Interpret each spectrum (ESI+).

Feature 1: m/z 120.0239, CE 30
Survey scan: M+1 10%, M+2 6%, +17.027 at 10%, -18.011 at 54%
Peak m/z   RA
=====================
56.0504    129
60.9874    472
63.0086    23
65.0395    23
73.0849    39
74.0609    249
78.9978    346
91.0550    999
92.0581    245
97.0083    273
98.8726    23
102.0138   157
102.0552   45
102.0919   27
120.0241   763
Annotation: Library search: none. No confident formula. Mass differences fit H2O to 102.0138. Retention 0.9 min.

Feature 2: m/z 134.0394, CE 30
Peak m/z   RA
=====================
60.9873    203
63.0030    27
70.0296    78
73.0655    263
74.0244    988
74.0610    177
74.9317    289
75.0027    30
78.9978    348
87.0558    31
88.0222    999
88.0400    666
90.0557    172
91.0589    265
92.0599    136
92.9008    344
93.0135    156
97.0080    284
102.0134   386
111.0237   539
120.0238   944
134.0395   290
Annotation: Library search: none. No confident formula. Mass differences fit CH4O to 102.0134. Fragments with one fitting formula: 74.0610 C3H8NO+, 73.0655 C4H9O+, 70.0296 C3H4NO+. The spectrum may be mixed. Retention 0.9 min.

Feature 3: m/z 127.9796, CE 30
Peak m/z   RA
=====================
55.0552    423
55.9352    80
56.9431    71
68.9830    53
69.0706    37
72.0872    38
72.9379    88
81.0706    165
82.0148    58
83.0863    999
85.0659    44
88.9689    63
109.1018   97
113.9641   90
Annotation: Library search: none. No confident formula. The spectrum may be mixed. Retention 0.9 min.

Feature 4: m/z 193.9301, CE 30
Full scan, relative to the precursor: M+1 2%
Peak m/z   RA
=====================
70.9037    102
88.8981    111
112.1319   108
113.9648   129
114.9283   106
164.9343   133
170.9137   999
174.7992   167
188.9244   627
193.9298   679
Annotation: Reads as inorganic or metal-containing ion. Retention 0.9 min.

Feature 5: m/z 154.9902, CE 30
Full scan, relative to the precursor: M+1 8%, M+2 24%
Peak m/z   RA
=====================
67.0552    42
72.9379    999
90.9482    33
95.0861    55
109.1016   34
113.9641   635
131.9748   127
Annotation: Reads as inorganic or metal-containing ion. Retention 0.9 min.

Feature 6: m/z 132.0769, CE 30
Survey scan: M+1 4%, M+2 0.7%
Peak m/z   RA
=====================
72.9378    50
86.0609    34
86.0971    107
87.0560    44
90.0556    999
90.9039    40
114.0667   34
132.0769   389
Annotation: Likely Creatine, CN(CC(=O)O)C(=N)N (C4H9N3O2, [M+H]+). Retention 0.9 min.
Ranked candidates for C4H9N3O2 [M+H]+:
- Creatine, CN(CC(=O)O)C(=N)N (0.88)
- other (0.12)

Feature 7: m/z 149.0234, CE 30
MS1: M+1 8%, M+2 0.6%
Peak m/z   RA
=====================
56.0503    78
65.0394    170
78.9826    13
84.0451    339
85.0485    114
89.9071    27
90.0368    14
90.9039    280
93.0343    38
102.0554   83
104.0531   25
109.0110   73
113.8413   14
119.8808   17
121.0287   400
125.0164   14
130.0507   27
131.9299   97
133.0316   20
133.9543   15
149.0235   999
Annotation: Main product ions: 121.0287 C7H5O2+, 93.0343 C6H5O+, 65.0394 C5H5+. The ion is C8H5O3+. Possibly formed in the source. Retention 1.0 min.

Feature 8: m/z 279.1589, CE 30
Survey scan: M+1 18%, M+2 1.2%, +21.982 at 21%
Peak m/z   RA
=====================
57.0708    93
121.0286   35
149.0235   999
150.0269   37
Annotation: Tentatively Dibutyl phthalate, CCCCOC(=O)c1ccccc1C(=O)OCCCC or a related isomer (C16H22O4, [M+H]+). Retention 1.0 min.
Ranked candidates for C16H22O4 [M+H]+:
- Dibutyl phthalate, CCCCOC(=O)c1ccccc1C(=O)OCCCC (0.68)
- Diisobutyl phthalate, CC(C)COC(=O)c1ccccc1C(=O)OCC(C)C (0.09)
- other (0.23)

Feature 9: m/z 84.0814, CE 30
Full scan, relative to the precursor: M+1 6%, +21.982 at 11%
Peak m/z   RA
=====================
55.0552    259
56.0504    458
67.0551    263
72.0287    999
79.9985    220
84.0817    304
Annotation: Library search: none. No confident formula. Mass differences fit NH3 to 67.0551, C2H4 to 56.0504. Fragments with one fitting formula: 67.0551 C5H7+. Retention 1.0 min.

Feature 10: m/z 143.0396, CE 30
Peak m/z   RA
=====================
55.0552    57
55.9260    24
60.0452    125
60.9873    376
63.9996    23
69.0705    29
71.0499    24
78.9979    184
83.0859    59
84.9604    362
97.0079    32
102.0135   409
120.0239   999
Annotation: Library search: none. No confident formula. The spectrum may be mixed. Retention 1.0 min.

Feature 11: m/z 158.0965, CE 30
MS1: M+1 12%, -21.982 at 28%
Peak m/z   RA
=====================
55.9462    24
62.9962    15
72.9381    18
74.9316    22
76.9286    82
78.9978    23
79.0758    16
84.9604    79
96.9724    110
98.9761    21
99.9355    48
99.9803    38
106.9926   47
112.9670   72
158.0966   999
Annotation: Ion formula probably C11H12N+. Possibly formed in the source. Retention 1.0 min.

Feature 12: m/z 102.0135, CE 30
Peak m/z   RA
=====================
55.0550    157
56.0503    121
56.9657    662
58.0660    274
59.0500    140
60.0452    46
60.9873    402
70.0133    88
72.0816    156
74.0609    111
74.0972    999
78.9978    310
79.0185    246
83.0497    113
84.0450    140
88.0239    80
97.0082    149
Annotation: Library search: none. No confident formula. The spectrum may be mixed. Retention 1.0 min.

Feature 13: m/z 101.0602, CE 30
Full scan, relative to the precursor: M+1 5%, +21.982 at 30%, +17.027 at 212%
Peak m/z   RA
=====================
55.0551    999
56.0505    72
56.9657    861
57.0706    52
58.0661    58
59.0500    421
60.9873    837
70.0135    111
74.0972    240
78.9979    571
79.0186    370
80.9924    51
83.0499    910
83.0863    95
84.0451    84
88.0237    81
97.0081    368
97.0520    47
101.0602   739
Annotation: Fragments: 83.0499 C5H7O+, 59.0500 C3H7O+, 55.0551 C4H7+. C5H9O2+; most likely C5H8O2 as [M+H]+. No structure assigned. Retention 1.0 min.

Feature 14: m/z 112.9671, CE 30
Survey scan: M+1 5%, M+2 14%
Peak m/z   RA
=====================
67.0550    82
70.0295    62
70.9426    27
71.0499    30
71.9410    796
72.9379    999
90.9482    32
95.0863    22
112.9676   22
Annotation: Reads as inorganic or metal-containing ion. Retention 1.0 min.

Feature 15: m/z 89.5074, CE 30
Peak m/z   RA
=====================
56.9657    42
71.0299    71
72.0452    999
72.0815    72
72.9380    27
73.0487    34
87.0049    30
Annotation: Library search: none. No confident formula. The spectrum may be mixed. Retention 1.0 min.

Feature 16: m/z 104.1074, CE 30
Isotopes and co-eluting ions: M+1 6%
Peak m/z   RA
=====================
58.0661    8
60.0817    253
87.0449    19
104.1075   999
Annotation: Likely Choline, C[N+](C)(C)CCO (C5H14NO, [M]+). Retention 1.0 min.
Ranked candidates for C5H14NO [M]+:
- Choline, C[N+](C)(C)CCO (0.83)
- other (0.17)

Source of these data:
Mass spectrometer: Thermo Q Exactive Orbitrap
Run type: pooled QC
Method: positive mode, reversed phase
Run details: material: Cultured cells; chromatography: Reversed phase; Acquity UPLC HSS T3 (150 x 2.1mm,1.8um)
Study: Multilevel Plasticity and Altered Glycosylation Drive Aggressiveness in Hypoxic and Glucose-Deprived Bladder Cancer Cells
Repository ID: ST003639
